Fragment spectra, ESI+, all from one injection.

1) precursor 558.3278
m/z 453.140 (0.145)
m/z 419.020 (0.117)
m/z 361.186 (0.188) C18H25N4O4+ (C11H19NO2 lost)
m/z 360.198 (1.000)
m/z 355.057 (0.129)
m/z 304.162 (0.117) C11H22N5O5+
m/z 302.151 (0.177) C16H20N3O3+
m/z 279.118 (0.111) C22H15+
m/z 276.147 (0.111)
m/z 266.122 (0.123)
m/z 264.149 (0.198) C17H18N3+
m/z 263.141 (0.812) C14H19N2O3+
m/z 261.029 (0.113)
m/z 260.198 (0.155) C12H26N3O3+
m/z 258.143 (0.137) C11H20N3O4+
m/z 222.119 (0.129) C6H16N5O4+
m/z 213.085 (0.129)
m/z 199.149 (0.121) C15H19+
m/z 195.116 (0.117) C15H15+
m/z 174.135 (0.143) C6H16N5O+
m/z 173.095 (0.127)
m/z 171.147 (0.143)
m/z 166.085 (0.190)
m/z 154.055 (0.141)
m/z 136.078 (0.143)
m/z 120.086 (0.129)
m/z 98.058 (0.125)
m/z 86.095 (0.131) C5H12N+
Ion formula probably C29H44N5O6+. Eluted at 3.8 min.

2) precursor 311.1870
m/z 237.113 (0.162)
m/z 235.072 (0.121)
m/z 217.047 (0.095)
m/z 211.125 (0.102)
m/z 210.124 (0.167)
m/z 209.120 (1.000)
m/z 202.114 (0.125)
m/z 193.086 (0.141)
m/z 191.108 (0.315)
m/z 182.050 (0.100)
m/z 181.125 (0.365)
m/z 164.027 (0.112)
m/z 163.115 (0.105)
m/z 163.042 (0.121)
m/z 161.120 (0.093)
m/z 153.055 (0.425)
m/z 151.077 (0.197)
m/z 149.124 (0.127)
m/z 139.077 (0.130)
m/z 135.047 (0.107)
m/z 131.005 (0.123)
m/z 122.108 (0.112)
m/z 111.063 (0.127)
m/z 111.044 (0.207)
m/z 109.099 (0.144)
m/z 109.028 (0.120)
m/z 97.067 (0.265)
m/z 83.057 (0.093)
Ion formula probably C17H27O5+. This scan alone may not settle the call. Some main peaks are unassigned, so the spectrum may be mixed. Eluted at 5.8 min.

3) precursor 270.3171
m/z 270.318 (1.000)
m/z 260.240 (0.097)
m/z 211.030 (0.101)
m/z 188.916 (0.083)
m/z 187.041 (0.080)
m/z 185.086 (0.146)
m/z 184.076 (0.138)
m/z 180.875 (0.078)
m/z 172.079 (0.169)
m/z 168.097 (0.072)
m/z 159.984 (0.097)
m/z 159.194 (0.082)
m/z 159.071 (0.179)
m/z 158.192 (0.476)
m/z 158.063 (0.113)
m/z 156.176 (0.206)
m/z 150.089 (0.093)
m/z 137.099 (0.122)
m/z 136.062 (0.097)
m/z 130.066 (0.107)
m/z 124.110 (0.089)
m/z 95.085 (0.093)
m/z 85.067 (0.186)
The ion is C18H40N+. This scan alone may not settle the call. Eluted at 6.6 min.

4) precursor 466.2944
m/z 395.116 (0.158)
m/z 393.113 (0.118)
m/z 378.273 (0.124)
m/z 375.097 (0.199)
m/z 353.166 (0.130)
m/z 352.070 (0.102)
m/z 326.284 (0.226)
m/z 325.274 (1.000) C20H37O3+ (C2H8NO4P lost)
m/z 313.035 (0.100)
m/z 304.072 (0.103)
m/z 294.277 (0.179) C19H36NO+ (C3H9O6P lost)
m/z 292.119 (0.120)
m/z 236.173 (0.100)
m/z 199.177 (0.132)
m/z 189.107 (0.102)
m/z 187.068 (0.094)
m/z 184.086 (0.094)
m/z 173.025 (0.124)
m/z 163.149 (0.098) C12H19+
m/z 156.013 (0.103)
m/z 150.140 (0.100)
m/z 149.015 (0.117)
m/z 135.120 (0.122)
m/z 125.095 (0.118) C8H13O+
m/z 124.126 (0.139)
m/z 124.019 (0.115)
m/z 121.104 (0.102)
m/z 95.086 (0.117) C7H11+
Ion formula probably C22H45NO7P+. Eluted at 6.6 min.

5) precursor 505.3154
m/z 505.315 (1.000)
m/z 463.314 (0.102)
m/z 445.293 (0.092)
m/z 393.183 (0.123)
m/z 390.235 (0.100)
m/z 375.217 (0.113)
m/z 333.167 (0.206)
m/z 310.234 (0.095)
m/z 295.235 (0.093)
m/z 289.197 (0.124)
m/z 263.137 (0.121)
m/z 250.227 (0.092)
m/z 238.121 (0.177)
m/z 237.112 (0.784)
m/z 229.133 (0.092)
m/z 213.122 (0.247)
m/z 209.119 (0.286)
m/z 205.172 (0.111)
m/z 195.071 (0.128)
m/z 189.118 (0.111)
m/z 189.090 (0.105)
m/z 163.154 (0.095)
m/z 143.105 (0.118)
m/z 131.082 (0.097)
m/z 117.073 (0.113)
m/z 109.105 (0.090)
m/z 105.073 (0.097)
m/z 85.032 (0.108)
Mass differences fit C2H4O2 to 445.293. Fragments with one fitting formula: 163.154 C6H19N4O+. Eluted at 9.0 min.

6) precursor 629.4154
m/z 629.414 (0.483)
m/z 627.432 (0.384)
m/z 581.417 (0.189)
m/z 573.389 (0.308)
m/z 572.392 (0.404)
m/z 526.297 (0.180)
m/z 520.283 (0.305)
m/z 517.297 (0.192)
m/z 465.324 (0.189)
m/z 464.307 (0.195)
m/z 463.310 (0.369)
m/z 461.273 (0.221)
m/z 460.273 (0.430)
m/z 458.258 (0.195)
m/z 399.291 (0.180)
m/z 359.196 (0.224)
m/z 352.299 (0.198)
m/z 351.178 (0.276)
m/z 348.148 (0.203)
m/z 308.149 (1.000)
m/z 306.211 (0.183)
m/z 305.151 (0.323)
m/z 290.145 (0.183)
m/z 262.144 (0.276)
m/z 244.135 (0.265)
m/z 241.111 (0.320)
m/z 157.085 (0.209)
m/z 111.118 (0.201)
Fragments with one fitting formula: 111.118 C8H15+. Eluted at 9.1 min.

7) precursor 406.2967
m/z 349.189 (0.103)
m/z 295.171 (0.111)
m/z 294.214 (0.081)
m/z 294.172 (0.506) C16H24NO4+ (C8H16 lost)
m/z 266.170 (0.111)
m/z 264.270 (0.168) C18H34N+ (C6H6O4 lost)
m/z 249.193 (0.077)
m/z 249.165 (0.077)
m/z 248.165 (0.194) C15H22NO2+ (C9H18O2 lost)
m/z 204.171 (0.169)
m/z 200.081 (0.095)
m/z 184.076 (0.117) C12H10NO+
m/z 184.051 (0.078)
m/z 183.047 (0.122)
m/z 182.046 (1.000) C8H8NO4+
m/z 165.037 (0.102)
m/z 164.037 (0.181)
m/z 160.807 (0.081)
m/z 156.060 (0.159)
m/z 155.053 (0.131)
m/z 154.051 (0.572) C7H8NO3+
m/z 137.042 (0.118)
m/z 136.039 (0.371) C7H6NO2+
m/z 125.000 (0.079)
m/z 121.061 (0.102)
m/z 120.045 (0.160) C7H6NO+
m/z 107.069 (0.079) C4H11O3+
m/z 66.886 (0.079)
Ion formula probably C24H40NO4+. Eluted at 9.8 min.
Chance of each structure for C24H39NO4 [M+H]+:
- bis(2-ethylhexyl) 5-aminobenzene-1,3-dicarboxylate, CCCCC(CC)COC(=O)c1cc(N)cc(C(=O)OCC(CC)CCCC)c1, p=0.04
- dioctyl 4-aminobenzene-1,2-dicarboxylate, CCCCCCCCOC(=O)c1ccc(N)cc1C(=O)OCCCCCCCC, p=0.04
- dioctyl 5-aminobenzene-1,3-dicarboxylate, CCCCCCCCOC(=O)c1cc(N)cc(C(=O)OCCCCCCCC)c1, p=0.03
- something else, p=0.89

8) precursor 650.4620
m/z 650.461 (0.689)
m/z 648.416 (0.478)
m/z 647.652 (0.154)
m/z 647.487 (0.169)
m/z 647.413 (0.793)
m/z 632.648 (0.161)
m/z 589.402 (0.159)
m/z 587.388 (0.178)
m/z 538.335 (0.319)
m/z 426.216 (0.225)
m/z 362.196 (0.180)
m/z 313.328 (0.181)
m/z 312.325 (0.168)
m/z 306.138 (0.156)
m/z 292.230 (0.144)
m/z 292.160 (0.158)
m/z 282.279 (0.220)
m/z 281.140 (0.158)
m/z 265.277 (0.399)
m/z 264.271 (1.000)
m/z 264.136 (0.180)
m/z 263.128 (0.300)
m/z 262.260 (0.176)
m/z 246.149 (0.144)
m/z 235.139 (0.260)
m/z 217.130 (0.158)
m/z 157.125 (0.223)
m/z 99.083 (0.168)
Ion formula probably C37H64NO8+. Eluted at 9.9 min.

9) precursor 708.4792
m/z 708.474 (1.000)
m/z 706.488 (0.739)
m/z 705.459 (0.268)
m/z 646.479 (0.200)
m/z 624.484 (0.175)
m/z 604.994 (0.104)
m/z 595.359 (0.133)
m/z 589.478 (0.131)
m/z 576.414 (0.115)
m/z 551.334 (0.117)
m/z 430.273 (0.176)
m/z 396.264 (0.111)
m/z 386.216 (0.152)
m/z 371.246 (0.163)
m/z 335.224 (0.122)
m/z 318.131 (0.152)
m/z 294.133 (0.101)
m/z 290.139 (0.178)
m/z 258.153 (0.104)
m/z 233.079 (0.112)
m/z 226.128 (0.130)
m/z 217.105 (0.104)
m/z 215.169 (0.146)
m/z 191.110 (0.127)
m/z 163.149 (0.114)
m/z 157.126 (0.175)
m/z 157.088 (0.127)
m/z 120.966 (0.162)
Fragments with one fitting formula: 163.149 C12H19+. Eluted at 10.5 min.

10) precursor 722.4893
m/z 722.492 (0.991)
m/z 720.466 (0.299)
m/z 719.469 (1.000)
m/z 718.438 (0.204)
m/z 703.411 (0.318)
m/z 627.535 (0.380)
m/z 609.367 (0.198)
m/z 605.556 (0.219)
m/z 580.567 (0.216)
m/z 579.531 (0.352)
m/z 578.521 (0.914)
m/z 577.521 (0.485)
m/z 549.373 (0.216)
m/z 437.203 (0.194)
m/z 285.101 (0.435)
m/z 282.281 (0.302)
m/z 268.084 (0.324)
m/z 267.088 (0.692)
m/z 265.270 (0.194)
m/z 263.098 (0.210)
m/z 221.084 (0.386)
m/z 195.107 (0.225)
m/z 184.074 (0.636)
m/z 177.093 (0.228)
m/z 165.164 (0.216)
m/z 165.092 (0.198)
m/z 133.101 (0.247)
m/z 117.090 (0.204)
Fragments with one fitting formula: 165.164 C12H21+, 133.101 C10H13+. Eluted at 10.7 min.

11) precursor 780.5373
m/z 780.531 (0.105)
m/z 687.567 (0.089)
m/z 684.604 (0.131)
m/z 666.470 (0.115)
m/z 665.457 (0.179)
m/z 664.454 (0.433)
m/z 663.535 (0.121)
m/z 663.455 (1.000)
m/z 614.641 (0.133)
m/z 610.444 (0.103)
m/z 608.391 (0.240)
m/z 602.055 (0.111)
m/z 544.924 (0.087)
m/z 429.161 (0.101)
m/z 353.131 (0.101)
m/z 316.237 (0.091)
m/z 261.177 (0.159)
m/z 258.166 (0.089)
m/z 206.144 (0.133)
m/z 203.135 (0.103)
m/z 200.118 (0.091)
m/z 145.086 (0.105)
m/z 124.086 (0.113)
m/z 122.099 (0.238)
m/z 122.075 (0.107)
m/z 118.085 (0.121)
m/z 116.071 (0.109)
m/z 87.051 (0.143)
Fragments with one fitting formula: 116.071 C5H10NO2+. Eluted at 12.9 min.

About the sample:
Source given for the study: Homo sapiens
Instrument: maXis
Preparation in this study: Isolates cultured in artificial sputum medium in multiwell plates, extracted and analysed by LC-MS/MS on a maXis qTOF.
Study design: Cystic fibrosis bacterial and fungal isolates were grown in artificial sputum medium in plate format and profiled by LC-MS/MS. The design is a collection of isolates with blanks and mixed-culture controls, not a designed comparison.
Sample: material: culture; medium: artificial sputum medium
Data set: CF Strains ASM Media
